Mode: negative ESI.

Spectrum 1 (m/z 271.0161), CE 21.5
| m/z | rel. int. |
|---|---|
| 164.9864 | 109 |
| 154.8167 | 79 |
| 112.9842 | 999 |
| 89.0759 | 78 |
Reads as inorganic or metal-containing ion. Estimated probability 0.65. RT 1434 s.

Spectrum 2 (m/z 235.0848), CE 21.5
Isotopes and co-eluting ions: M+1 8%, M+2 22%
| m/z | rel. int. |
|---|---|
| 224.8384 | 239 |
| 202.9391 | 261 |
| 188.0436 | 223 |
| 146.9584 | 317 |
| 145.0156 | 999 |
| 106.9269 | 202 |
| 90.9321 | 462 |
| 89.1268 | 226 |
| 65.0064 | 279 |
Reads as inorganic or metal-containing ion. This scan alone may not settle the call. Estimated probability 0.78. RT 1434 s.

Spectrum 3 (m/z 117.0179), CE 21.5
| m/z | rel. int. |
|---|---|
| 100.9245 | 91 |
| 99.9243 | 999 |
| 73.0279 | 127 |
Reads as inorganic or metal-containing ion. Estimated probability 0.80. The spectrum may be mixed. RT 1435 s.

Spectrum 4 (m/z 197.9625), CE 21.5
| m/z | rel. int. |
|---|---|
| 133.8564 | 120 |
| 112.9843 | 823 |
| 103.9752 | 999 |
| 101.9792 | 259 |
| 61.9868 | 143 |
Reads as inorganic or metal-containing ion. Estimated probability 0.80. RT 1435 s.

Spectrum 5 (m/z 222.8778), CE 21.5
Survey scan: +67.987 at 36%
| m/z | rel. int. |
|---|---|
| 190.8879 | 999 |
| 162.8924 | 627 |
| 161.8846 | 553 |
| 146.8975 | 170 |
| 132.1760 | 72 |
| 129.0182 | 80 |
Reads as inorganic or metal-containing ion. Estimated probability 0.80. RT 1435 s.

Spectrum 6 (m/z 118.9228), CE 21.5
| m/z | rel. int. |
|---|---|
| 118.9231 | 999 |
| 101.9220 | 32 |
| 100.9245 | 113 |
Reads as inorganic or metal-containing ion. This scan alone may not settle the call. Estimated probability 0.78. The spectrum may be mixed. RT 1435 s.

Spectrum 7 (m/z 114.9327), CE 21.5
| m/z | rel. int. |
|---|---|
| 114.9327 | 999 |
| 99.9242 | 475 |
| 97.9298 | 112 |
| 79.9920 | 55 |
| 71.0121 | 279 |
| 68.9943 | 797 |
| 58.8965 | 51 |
Reads as inorganic or metal-containing ion. This scan alone may not settle the call. Estimated probability 0.78. The spectrum may be mixed. RT 1435 s.

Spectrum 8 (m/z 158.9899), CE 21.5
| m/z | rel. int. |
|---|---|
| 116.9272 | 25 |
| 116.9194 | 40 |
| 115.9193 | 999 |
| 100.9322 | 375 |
Reads as inorganic or metal-containing ion. Estimated probability 0.80. The spectrum may be mixed. RT 1436 s.

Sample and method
Organism: Solanum lycopersicum
Instrument: Thermo Q Exactive Plus Orbitrap
Preparation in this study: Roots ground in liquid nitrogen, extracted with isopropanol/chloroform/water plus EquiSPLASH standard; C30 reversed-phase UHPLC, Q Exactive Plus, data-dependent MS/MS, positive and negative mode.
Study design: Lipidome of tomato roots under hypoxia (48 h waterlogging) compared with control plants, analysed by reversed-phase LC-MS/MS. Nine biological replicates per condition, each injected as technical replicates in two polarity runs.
This injection: extract: isopropanol/chloroform/methanol lipid extraction; method: C30 reversed phase, negative mode; strain: Moneymaker; treatment: hypoxia (48 h waterlogging); material: roots
Project: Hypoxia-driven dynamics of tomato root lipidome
